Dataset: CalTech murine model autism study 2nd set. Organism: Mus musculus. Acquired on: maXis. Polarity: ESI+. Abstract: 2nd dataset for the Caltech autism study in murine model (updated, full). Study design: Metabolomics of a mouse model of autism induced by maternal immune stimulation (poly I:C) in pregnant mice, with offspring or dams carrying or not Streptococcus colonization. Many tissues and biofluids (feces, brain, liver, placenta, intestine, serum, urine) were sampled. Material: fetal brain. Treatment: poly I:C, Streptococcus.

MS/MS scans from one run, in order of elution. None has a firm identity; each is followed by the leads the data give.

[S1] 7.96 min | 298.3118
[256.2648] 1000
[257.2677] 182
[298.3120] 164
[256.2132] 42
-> C19H40NO+; most likely C19H39NO as [M+H]+. No structure assigned. Class: Fatty Acyls. A better scan would help confirm this. Estimated probability 0.89.
Annotated peaks: 256.2648 = C16H34NO+ (loss of C3H6); 298.3120 = C19H40NO+ (precursor)
Chance of each structure for C19H39NO [M+H]+: Hexadecanoic acid propylamide, CCCCCCCCCCCCCCCC(=O)NCCC, p=0.12; Palmitoylisopropylamide, CCCCCCCCCCCCCCCC(=O)NC(C)C, p=0.07; not listed, p=0.81

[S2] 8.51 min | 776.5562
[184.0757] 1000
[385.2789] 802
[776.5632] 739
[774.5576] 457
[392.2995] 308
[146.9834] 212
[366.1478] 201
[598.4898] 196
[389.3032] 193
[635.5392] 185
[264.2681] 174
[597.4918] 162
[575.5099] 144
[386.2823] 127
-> Tentative composition C45H79NO7P+. Class: Glycerophospholipids. Estimated probability 0.62.
Annotated peaks: 264.2681 = C18H34N+; 385.2789 = C25H37O3+; 575.5099 = C37H67O4+

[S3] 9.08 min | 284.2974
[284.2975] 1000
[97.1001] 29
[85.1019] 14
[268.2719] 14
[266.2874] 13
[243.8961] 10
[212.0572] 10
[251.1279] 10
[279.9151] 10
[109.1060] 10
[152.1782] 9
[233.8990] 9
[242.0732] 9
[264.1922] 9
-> Tentative composition C18H38NO+.

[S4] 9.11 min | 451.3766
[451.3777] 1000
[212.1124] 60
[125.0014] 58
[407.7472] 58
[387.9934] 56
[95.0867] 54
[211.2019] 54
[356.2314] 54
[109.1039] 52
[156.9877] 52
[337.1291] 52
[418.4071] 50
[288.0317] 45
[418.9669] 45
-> Tentative composition C26H52NaO4+. This ion alone may not settle the call.

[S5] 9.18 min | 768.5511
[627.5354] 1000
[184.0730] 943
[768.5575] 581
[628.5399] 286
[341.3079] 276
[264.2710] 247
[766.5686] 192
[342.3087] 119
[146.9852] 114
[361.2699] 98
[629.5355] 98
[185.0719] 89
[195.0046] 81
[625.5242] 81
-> Tentative composition C43H79NO8P+. Class: Glycerophospholipids. Estimated probability 0.84.
Annotated peaks: 146.9852 = C4H4O4P+; 184.0730 = C5H15NO4P+; 264.2710 = C18H34N+; 341.3079 = C21H41O3+; 627.5354 = C41H71O4+; 768.5575 = C43H79NO8P+ (precursor)

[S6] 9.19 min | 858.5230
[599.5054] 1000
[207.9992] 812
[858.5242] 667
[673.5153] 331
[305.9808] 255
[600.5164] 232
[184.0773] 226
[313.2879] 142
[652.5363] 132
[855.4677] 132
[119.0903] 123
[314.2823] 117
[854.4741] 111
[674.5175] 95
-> Likely the lipid PS 40:6 (C46H78NO10P, [M+Na]+). This ion alone may not settle the call. Estimated probability 0.86.
Annotated peaks: 184.0773 = C12H10NO+; 207.9992 = C3H8NNaO6P+; 314.2823 = C20H37NNa+; 858.5242 = C46H78NNaO10P+ (precursor)

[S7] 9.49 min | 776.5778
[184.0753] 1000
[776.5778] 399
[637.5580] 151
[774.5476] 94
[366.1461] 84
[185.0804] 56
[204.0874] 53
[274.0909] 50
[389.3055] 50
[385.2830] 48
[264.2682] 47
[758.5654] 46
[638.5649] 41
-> Likely the lipid PC 34:1;O (C42H82NO9P, [M+H]+). Estimated probability 0.79.
Annotated peaks: 204.0874 = C8H14NO5+; 264.2682 = C18H34N+; 389.3055 = C25H41O3+; 637.5580 = C36H78O6P+; 638.5649 = C39H77NO3P+; 776.5778 = C42H83NO9P+ (precursor)

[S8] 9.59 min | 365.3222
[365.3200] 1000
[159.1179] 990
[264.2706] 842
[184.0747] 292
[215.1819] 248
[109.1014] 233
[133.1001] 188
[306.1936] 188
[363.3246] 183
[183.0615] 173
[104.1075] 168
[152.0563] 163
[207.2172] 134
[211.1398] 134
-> Tentative composition C27H41+. The call may need more than this one scan. Much of the strong signal is not assigned to this ion.

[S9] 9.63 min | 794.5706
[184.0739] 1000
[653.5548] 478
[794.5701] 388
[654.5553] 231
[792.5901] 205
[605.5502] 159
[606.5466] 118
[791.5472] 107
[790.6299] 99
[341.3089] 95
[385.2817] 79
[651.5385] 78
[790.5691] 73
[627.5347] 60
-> Ion formula C45H81NO8P+; adduct and structure open. Class: Glycerophospholipids. A better scan would help confirm this. Estimated probability 0.92.
Annotated peaks: 184.0739 = C5H15NO4P+; 341.3089 = C21H41O3+; 653.5548 = C43H73O4+; 794.5701 = C45H81NO8P+ (precursor)

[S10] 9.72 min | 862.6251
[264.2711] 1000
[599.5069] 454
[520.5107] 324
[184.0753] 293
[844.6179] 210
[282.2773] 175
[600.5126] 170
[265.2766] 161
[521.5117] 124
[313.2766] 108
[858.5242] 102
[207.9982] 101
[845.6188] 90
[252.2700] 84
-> Likely the lipid Hex2Cer 34:1;O2 (C46H87NO13, [M+H]+). Estimated probability 0.75.
Annotated peaks: 184.0753 = C12H10NO+; 252.2700 = C17H34N+; 264.2711 = C18H34N+; 313.2766 = C19H37O3+; 520.5107 = C34H66NO2+; 844.6179 = C46H86NO12+ (loss of H2O)

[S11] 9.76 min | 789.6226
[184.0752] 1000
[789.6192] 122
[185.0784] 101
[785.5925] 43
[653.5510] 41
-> Tentatively the lipid PC 36:1 (C44H86NO8P, [M+H]+). What was isolated is the M+1 isotope of that ion. Estimated probability 0.56.

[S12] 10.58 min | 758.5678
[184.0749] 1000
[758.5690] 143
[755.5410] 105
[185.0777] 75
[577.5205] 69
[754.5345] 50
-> Tentatively the lipid PC 34:2 (C42H80NO8P, [M+H]+). Estimated probability 0.52.
Annotated peaks: 184.0749 = C5H15NO4P+; 758.5690 = C42H81NO8P+ (precursor)

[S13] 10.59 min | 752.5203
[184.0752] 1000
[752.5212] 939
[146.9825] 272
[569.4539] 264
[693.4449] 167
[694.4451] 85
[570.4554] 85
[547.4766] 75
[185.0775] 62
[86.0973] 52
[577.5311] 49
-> Tentative composition C42H75NO8P+. Estimated probability 0.50.
Annotated peaks: 86.0973 = C5H12N+; 547.4766 = C35H63O4+; 694.4451 = C38H65NO8P+ (loss of C4H10); 752.5212 = C42H75NO8P+ (precursor)

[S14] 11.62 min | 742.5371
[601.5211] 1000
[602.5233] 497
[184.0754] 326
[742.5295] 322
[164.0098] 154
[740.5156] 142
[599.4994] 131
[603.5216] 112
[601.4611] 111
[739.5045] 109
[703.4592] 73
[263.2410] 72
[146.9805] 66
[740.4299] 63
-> Tentative composition C41H77NO8P+. Class: Glycerophospholipids. A better scan would help confirm this. Estimated probability 0.89.
Annotated peaks: 263.2410 = C18H31O+; 601.4611 = C34H66O6P+; 601.5211 = C39H69O4+

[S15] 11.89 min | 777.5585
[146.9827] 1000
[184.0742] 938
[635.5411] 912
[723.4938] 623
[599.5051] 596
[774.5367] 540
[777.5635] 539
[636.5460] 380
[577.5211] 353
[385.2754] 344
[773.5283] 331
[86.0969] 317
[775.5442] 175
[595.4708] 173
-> Fragments with one fitting formula: 86.0969 C5H12N+.
